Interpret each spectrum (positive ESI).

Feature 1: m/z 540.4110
> (115.1106 613) <C7H15O+>
> (117.0900 880) <C6H13O2+>
> (173.1518 999) <C10H21O2+>
> (174.1478 404) <C9H20NO2+>
> (175.1342 387) <C9H19O3+>
> (185.1318 357) <C14H17+>
> (227.1291 446) <C12H19O4+>
> (231.1942 547) <C13H27O3+>
> (233.1770 666)
> (266.2484 387) <C17H32NO+>
> (287.6823 392)
> (289.2556 392)
> (301.1340 416)
> (306.8841 399)
> (321.9342 380)
> (365.2877 547) <C19H41O6+>
> (404.7571 363)
> (481.3892 369)
Annotation: Tentative composition C27H58NO9+. The call may need more than this one scan. Eluted at 520 s.

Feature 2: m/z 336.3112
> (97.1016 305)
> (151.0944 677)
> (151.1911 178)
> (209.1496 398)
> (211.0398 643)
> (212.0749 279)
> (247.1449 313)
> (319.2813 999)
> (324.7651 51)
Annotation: Tentative composition C18H42NO4+. Another ion of the same compound would help confirm this. Some main peaks are unassigned, so the spectrum may be mixed. Eluted at 378 s.

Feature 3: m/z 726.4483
> (96.0877 96)
> (107.0701 154) <C4H11O3+>
> (111.1137 130)
> (187.0311 98)
> (205.0418 92)
> (269.1986 96)
> (275.2580 999) <C16H35O3+>
> (292.2862 296)
> (294.3050 92)
> (298.2365 94) <C17H32NO3+>
> (343.2266 109) <C22H31O3+>
> (355.2220 148)
> (361.2528 115)
> (367.1862 105)
> (372.2345 89)
> (377.2012 91)
> (399.1770 91)
> (401.1738 102)
Annotation: Tentatively 2-(2-dodecoxyethoxy)ethyl hydrogen sulfate, CCCCCCCCCCCCOCCOCCOS(=O)(=O)O or a related isomer (C16H34O6S, [2M+NH4]+). Another ion of the same compound would help confirm this. Eluted at 370 s.

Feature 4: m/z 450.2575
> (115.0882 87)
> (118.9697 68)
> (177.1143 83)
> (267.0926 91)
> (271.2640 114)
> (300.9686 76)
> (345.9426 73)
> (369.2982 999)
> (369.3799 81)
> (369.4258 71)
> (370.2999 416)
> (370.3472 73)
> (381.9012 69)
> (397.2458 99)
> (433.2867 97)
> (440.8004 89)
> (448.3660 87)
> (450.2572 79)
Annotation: Tentatively 2-[2-(2-tetradecoxyethoxy)ethoxy]ethyl hydrogen sulfate, CCCCCCCCCCCCCCOCCOCCOCCOS(=O)(=O)O or a related isomer (C20H42O7S, [M+Na]+). The selected precursor is its M+1 isotope peak. Eluted at 425 s.

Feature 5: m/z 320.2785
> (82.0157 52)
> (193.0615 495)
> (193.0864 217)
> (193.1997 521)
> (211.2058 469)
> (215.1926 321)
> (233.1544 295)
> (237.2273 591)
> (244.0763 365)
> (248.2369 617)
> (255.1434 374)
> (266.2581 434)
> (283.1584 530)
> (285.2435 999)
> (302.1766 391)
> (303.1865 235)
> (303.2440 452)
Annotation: Tentative composition C17H38NO4+. Some main peaks are unassigned, so the spectrum may be mixed. Eluted at 405 s.

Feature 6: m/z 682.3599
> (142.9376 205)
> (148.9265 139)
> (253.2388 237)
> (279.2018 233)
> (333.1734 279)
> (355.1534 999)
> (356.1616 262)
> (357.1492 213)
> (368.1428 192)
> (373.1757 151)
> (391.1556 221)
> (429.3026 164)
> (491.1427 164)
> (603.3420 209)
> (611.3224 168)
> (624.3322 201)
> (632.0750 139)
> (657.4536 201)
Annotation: Candidate ion formulas, none certain: C38H52NO10+ (74% of fragment height). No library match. Eluted at 363 s.

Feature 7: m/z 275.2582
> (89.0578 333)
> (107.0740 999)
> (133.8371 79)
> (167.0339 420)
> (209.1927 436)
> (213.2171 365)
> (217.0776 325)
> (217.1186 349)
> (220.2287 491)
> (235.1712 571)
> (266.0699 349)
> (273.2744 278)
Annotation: Tentative composition C16H35O3+. Another ion of the same compound would help confirm this. Some main peaks are unassigned, so the spectrum may be mixed. Eluted at 368 s.

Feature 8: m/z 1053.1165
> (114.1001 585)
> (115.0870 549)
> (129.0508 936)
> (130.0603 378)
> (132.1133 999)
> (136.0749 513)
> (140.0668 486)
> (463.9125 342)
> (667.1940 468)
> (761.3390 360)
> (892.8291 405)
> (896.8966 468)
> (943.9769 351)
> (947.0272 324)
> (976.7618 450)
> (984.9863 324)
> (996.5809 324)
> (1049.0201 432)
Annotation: Low-mass fragments fit 132.1133 C5H14N3O+, 115.0870 C5H11N2O+. Formula: undetermined. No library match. Eluted at 89 s.

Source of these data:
Sample origin: Homo sapiens
Acquired on: maXis
Study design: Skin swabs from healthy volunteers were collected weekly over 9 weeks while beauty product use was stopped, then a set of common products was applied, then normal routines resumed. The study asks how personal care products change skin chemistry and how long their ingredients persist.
Time: week 9
Clinical group: healthy
Treatment: personal products resumed
Material: skin swab, Armpit
Method: C18 positive ESI, maXis Q-TOF
Data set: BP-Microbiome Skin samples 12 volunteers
